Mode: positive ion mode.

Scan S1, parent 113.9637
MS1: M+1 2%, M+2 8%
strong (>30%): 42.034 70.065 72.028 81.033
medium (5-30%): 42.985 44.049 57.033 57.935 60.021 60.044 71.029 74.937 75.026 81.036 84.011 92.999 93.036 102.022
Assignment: Unknown. tR 823 s. Collision energy 35.

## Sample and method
Organism: Homo sapiens
Instrument: Thermo Orbitrap Fusion Lumos Tribrid
Sample metadata: treatment: CD19 CAR T cell therapy; time: day 28 after CAR T infusion; method: reversed-phase positive; material: bone marrow serum; clinical group: leukemia, short-term responder to CD19 CAR T therapy; outcome: Short term responders
Study: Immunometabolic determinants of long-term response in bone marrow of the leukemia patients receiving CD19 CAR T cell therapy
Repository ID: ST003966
